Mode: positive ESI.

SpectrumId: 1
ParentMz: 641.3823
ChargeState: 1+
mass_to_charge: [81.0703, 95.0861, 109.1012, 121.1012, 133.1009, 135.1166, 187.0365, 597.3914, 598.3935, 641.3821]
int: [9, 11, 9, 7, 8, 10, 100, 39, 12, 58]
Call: Low-mass fragments fit 109.1012 C8H13+, 95.0861 C7H11+, 81.0703 C6H9+. RT 390 s.

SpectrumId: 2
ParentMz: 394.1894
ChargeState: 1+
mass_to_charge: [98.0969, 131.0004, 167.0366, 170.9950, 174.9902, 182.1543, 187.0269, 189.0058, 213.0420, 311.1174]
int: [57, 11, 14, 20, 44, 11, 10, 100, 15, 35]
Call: Reads as metal adduct ion. RT 377 s.

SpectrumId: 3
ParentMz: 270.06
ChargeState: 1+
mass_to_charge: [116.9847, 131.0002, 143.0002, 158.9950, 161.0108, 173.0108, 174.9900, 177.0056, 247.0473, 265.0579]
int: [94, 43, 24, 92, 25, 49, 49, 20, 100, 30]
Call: No confident match or formula. RT 372 s.

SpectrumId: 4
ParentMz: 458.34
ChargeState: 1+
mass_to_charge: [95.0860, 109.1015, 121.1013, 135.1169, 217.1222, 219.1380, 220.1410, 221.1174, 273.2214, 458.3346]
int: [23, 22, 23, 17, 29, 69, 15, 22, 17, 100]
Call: Low-mass fragments fit 109.1015 C8H13+, 95.0860 C7H11+. RT 374 s.

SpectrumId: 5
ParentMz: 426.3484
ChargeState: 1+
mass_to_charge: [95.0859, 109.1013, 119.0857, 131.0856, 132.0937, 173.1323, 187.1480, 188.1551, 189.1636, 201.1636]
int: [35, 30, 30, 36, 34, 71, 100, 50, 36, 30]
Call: Low-mass fragments fit 173.1323 C13H17+, 131.0856 C10H11+, 119.0857 C9H11+, 109.1013 C8H13+, 95.0859 C7H11+. RT 383 s.

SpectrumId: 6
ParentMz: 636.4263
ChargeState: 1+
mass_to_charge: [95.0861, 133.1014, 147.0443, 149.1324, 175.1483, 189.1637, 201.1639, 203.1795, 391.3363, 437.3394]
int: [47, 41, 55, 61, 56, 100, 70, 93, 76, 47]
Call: Low-mass fragments fit 149.1324 C11H17+, 95.0861 C7H11+. RT 389 s.

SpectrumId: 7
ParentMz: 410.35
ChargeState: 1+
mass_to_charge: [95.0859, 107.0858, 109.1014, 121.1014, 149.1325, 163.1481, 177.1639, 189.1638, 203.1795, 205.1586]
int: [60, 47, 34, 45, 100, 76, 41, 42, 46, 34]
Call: Composition C29H45O+; not identified further. What was isolated is the M+1 isotope of that ion. RT 388 s.

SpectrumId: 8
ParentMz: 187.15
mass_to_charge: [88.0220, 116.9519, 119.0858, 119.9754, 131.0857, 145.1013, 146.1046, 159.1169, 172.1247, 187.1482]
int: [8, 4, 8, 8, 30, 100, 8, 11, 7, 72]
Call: Low-mass fragments fit 131.0857 C10H11+, 119.0858 C9H11+. RT 375 s.

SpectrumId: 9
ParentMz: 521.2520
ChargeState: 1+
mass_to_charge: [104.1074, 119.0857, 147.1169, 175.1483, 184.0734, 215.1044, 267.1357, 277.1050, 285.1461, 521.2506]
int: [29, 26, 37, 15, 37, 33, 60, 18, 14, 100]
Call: Low-mass fragments fit 119.0857 C9H11+, 104.1074 C5H14NO+. Often a marker: 104.1074 (choline); isomers are possible. RT 377 s.

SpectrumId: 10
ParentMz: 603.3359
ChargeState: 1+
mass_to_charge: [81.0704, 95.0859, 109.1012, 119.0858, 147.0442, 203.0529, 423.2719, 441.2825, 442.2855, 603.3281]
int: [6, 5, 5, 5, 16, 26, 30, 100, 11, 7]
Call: Low-mass fragments fit 119.0858 C9H11+, 95.0859 C7H11+, 81.0704 C6H9+. RT 376 s.

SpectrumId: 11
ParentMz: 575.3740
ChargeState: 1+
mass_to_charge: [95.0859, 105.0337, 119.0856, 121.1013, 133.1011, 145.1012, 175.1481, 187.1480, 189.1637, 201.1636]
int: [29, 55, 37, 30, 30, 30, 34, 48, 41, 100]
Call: Low-mass fragments fit 119.0856 C9H11+, 95.0859 C7H11+. RT 390 s.

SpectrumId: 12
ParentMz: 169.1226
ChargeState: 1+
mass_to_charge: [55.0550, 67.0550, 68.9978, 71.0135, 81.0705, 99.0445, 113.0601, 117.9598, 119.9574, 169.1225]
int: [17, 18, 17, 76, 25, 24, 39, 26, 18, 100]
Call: Low-mass fragments fit 113.0601 C6H9O2+, 99.0445 C5H7O2+, 81.0705 C6H9+, 71.0135 C3H3O2+, 67.0550 C5H7+, 55.0550 C4H7+. RT 373 s.

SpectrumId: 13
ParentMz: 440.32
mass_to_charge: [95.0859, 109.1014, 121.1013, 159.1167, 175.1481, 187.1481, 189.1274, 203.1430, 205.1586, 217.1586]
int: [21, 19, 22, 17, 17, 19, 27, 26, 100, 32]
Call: Low-mass fragments fit 109.1014 C8H13+, 95.0859 C7H11+. RT 384 s.

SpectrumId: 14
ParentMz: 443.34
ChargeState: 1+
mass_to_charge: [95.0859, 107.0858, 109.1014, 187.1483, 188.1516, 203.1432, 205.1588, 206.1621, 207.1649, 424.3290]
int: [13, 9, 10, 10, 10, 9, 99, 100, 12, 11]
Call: Low-mass fragments fit 109.1014 C8H13+, 107.0858 C8H11+, 95.0859 C7H11+. RT 385 s.

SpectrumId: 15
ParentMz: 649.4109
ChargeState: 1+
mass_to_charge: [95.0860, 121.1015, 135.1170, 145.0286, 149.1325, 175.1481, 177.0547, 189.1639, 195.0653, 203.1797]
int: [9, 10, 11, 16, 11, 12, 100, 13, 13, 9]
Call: Low-mass fragments fit 149.1325 C11H17+, 95.0860 C7H11+. RT 391 s.

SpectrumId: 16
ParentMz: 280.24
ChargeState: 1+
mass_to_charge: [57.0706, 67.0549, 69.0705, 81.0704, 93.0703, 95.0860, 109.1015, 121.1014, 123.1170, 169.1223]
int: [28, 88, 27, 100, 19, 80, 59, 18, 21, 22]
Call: Low-mass fragments fit 109.1015 C8H13+, 95.0860 C7H11+, 93.0703 C7H9+, 81.0704 C6H9+, 69.0705 C5H9+, 67.0549 C5H7+, 57.0706 C4H9+. RT 374 s.

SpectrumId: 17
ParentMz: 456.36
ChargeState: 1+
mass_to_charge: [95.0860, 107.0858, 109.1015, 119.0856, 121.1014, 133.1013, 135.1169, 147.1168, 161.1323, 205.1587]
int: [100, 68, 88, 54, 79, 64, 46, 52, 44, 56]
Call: Low-mass fragments fit 161.1323 C12H17+, 119.0856 C9H11+, 109.1015 C8H13+, 107.0858 C8H11+, 95.0860 C7H11+. RT 382 s.

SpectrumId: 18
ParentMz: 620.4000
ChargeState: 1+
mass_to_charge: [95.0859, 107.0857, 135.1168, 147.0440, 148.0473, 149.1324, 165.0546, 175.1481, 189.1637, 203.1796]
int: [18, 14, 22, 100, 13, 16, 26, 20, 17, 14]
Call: Low-mass fragments fit 149.1324 C11H17+, 107.0857 C8H11+, 95.0859 C7H11+. RT 384 s.

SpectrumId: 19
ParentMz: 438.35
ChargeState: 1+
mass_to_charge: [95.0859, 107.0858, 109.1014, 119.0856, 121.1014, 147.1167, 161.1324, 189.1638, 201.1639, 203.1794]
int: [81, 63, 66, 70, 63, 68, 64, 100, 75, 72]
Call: Low-mass fragments fit 161.1324 C12H17+, 119.0856 C9H11+, 109.1014 C8H13+, 107.0858 C8H11+, 95.0859 C7H11+. RT 384 s.

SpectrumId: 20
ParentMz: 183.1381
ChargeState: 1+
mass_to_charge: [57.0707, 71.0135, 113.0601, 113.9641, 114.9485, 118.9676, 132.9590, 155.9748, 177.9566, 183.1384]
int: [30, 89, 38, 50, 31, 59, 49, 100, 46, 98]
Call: Low-mass fragments fit 113.0601 C6H9O2+, 71.0135 C3H3O2+, 57.0707 C4H9+. RT 380 s.

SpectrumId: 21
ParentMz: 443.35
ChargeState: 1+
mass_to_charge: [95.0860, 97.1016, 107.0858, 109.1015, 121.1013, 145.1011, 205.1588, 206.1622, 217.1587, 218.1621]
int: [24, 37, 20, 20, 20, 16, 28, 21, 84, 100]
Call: Low-mass fragments fit 109.1015 C8H13+, 107.0858 C8H11+, 97.1016 C7H13+, 95.0860 C7H11+. RT 394 s.

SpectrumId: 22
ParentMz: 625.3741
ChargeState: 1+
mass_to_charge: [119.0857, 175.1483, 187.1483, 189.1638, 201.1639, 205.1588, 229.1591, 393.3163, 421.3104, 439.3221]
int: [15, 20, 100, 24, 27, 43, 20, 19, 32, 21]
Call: Low-mass fragments fit 119.0857 C9H11+. RT 380 s.

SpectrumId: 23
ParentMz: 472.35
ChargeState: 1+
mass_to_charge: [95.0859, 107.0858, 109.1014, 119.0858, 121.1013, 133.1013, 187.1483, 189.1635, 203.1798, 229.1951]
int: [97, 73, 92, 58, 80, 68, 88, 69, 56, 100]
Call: Composition C30H47O4+; not identified further. What was isolated is the M+1 isotope of that ion. RT 393 s.

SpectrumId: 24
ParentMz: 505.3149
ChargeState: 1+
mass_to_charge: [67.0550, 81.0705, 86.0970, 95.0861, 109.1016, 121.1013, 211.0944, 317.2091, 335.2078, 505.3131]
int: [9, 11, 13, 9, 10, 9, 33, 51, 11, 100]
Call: Low-mass fragments fit 109.1016 C8H13+, 95.0861 C7H11+, 86.0970 C5H12N+, 81.0705 C6H9+, 67.0550 C5H7+. Often a marker: 86.0970 (leucine or isoleucine immonium); isomers are possible. RT 373 s.

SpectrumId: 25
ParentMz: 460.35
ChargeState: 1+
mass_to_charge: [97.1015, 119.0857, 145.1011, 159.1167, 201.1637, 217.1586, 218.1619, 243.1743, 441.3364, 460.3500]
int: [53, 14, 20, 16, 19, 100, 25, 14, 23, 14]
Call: Composition C29H47O4+; not identified further. What was isolated is the M+1 isotope of that ion. RT 392 s.

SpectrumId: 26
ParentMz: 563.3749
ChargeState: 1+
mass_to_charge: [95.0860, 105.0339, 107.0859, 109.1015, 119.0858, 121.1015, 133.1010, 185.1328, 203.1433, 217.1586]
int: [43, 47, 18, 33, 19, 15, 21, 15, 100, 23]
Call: Low-mass fragments fit 119.0858 C9H11+, 109.1015 C8H13+, 107.0859 C8H11+, 95.0860 C7H11+. RT 373 s.

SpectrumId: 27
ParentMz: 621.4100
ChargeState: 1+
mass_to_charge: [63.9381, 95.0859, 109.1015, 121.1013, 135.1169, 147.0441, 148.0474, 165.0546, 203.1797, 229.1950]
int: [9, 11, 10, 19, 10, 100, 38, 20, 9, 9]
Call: Low-mass fragments fit 109.1015 C8H13+, 95.0859 C7H11+. RT 392 s.

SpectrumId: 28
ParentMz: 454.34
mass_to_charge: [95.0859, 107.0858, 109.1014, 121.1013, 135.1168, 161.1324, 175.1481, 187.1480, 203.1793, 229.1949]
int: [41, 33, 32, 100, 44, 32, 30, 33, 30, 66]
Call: Composition C30H45O3+; not identified further. What was isolated is the M+1 isotope of that ion. RT 390 s.

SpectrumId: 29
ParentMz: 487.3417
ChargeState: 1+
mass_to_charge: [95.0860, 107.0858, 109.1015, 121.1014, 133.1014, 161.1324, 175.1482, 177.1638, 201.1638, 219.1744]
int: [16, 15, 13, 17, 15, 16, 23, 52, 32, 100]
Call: Low-mass fragments fit 161.1324 C12H17+, 109.1015 C8H13+, 107.0858 C8H11+, 95.0860 C7H11+. RT 384 s.

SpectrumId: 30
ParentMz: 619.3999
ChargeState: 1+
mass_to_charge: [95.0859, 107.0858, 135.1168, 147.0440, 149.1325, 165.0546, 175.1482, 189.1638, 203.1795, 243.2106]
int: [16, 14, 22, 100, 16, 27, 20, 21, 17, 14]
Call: Low-mass fragments fit 149.1325 C11H17+, 107.0858 C8H11+, 95.0859 C7H11+. RT 384 s.

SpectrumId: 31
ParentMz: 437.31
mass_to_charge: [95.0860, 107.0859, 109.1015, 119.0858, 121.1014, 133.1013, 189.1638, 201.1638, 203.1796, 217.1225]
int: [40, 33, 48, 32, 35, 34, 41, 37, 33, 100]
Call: Low-mass fragments fit 119.0858 C9H11+, 109.1015 C8H13+, 107.0859 C8H11+, 95.0860 C7H11+. RT 373 s.

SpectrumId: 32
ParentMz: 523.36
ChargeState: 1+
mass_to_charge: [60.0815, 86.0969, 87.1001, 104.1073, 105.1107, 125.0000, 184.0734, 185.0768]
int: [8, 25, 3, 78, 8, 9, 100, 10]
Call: Composition C26H53NO7P+; not identified further. Likely class: Glycerophospholipids. What was isolated is the M+1 isotope of that ion. RT 372 s.

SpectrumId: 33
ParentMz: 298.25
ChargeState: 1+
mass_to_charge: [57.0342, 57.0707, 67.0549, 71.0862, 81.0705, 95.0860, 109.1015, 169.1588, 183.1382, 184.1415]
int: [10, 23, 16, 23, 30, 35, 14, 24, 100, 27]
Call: Low-mass fragments fit 109.1015 C8H13+, 95.0860 C7H11+, 81.0705 C6H9+, 71.0862 C5H11+, 67.0549 C5H7+, 57.0707 C4H9+, 57.0342 C3H5O+. RT 377 s.

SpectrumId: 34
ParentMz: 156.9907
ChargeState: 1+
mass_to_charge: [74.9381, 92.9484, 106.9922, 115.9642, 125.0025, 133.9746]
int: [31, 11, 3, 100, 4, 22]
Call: Reads as inorganic or metal-containing ion. RT 387 s.

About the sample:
Sample origin: Euphorbiaceae
Acquired on: Q-Exactive Plus
Preparation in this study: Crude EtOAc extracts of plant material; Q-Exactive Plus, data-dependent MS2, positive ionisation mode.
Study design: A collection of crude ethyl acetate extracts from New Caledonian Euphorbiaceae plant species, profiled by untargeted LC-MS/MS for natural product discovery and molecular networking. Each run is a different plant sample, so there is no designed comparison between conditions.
Extract: ethyl acetate
Material: plant crude extract
Method: Q-Exactive Plus, ddMS2, positive mode
Setting: New Caledonia
Study: New Caledonian Euphorbiaceae part1
Keywords: euphorbiaceae, new-caledonia
